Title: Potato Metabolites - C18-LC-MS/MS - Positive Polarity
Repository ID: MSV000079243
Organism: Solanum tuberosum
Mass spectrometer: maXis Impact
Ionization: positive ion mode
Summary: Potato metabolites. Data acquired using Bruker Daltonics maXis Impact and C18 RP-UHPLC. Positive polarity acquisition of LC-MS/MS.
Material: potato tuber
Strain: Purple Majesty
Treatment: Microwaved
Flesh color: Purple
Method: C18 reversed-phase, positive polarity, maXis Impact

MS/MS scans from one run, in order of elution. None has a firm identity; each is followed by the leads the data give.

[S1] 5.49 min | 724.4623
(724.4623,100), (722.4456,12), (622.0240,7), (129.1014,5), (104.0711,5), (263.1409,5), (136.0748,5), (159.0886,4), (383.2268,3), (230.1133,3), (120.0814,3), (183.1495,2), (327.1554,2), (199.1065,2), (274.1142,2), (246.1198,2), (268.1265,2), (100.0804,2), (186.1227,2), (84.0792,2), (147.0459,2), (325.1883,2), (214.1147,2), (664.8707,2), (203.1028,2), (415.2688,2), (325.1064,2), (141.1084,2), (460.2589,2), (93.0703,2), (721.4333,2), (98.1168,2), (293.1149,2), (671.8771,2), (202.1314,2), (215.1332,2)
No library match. No confident formula. By mass alone: 120.0814 C8H10N+, 104.0711 C4H10NO2+, 93.0703 C7H9+. Commonly read as 120.0814 (phenylalanine immonium), though other structures fit.

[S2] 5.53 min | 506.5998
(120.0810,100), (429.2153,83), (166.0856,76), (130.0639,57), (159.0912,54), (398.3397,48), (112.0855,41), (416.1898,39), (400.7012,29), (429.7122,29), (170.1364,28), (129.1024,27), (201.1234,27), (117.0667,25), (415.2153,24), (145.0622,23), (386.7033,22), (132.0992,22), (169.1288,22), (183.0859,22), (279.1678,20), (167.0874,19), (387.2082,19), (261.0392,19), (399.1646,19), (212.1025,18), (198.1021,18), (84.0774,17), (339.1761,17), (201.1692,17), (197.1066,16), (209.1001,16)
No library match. No confident formula. By mass alone: 159.0912 C10H11N2+, 120.0810 C8H10N+. Commonly read as 159.0912 (tryptophan immonium), 120.0810 (phenylalanine immonium), though other structures fit.

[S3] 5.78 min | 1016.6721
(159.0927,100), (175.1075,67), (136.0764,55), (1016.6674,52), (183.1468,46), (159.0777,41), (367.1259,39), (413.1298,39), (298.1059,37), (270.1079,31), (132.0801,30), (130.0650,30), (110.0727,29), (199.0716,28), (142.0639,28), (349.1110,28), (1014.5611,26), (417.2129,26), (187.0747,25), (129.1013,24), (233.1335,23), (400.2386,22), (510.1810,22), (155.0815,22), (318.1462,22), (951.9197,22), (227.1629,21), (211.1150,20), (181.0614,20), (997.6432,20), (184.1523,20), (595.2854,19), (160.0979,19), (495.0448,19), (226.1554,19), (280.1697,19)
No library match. No confident formula. By mass alone: 136.0764 C8H10NO+, 130.0650 C9H8N+. Commonly read as 136.0764 (tyrosine immonium), 130.0650 (indole methylene), though other structures fit.

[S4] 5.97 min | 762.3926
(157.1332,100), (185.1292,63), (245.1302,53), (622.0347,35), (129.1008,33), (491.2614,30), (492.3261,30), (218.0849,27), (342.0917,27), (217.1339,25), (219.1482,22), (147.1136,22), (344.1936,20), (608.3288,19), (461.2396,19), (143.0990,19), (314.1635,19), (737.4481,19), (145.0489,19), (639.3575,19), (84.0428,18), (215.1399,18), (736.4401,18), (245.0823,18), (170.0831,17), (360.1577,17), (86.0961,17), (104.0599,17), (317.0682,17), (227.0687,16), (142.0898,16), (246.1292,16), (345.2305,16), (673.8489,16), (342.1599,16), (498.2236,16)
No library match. No confident formula. By mass alone: 86.0961 C5H12N+. Commonly read as 86.0961 (leucine or isoleucine immonium), though other structures fit.

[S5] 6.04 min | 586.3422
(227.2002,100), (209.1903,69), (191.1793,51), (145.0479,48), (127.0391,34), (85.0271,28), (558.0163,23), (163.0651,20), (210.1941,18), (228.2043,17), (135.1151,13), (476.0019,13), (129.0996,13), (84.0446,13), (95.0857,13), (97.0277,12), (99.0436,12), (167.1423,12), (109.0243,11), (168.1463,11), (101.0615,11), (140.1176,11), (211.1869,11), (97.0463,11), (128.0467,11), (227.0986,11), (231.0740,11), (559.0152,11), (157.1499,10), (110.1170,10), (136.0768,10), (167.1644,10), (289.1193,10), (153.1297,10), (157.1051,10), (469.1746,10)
Ion C26H52NO13+, likely [M+NH4]+ of C26H48O13; structure open. This scan alone may not settle the call.
Peak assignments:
- m/z 227.2002 C14H27O2+
- m/z 209.1903 C14H25O+
- m/z 191.1793 C14H23+
- m/z 167.1423 C11H19O+
- m/z 127.0391 C6H7O3+
- m/z 99.0436 C5H7O2+
- m/z 97.0277 C5H5O2+
- m/z 95.0857 C7H11+
- m/z 85.0271 C4H5O2+

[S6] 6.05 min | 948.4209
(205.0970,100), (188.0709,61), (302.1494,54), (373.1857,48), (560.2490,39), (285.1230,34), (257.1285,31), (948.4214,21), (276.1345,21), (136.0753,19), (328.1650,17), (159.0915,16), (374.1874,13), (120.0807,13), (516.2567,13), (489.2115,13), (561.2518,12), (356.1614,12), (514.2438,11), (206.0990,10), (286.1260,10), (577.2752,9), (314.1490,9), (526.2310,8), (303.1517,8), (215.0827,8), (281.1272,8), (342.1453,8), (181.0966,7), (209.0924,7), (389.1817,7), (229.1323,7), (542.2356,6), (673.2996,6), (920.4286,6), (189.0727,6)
Ion formula probably C49H58N9O11+.
Peak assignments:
- m/z 948.4214 precursor
- m/z 920.4286 C48H58N9O10+ (CO lost)
- m/z 285.1230 C16H17N2O3+
- m/z 276.1345 C14H18N3O3+
- m/z 257.1285 C15H17N2O2+
- m/z 229.1323 C14H17N2O+
- m/z 215.0827 C12H11N2O2+
- m/z 209.0924 C10H13N2O3+
- m/z 205.0970 C11H13N2O2+
- m/z 188.0709 C11H10NO2+
- m/z 181.0966 C9H13N2O2+
- m/z 159.0915 C10H11N2+
- m/z 136.0753 C8H10NO+
- m/z 120.0807 C8H10N+

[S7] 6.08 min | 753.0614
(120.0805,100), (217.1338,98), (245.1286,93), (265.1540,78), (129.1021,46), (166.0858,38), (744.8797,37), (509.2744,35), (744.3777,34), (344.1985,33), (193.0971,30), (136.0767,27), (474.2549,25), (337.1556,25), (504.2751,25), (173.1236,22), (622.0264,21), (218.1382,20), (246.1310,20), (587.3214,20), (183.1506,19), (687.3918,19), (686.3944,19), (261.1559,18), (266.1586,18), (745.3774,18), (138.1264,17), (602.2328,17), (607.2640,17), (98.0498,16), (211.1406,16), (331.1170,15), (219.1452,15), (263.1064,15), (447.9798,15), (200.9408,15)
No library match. No confident formula. By mass alone: 136.0767 C8H10NO+, 120.0805 C8H10N+. Commonly read as 136.0767 (tyrosine immonium), 120.0805 (phenylalanine immonium), though other structures fit.

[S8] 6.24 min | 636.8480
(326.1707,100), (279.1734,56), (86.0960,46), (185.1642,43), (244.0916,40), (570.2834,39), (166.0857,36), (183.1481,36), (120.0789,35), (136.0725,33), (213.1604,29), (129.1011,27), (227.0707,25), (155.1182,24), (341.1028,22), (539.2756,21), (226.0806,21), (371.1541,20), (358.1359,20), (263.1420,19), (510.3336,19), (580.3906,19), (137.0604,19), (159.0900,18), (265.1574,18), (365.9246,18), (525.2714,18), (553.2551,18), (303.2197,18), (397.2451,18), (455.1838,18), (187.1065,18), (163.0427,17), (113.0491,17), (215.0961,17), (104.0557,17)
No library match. No confident formula. By mass alone: 86.0960 C5H12N+. Commonly read as 86.0960 (leucine or isoleucine immonium), though other structures fit.
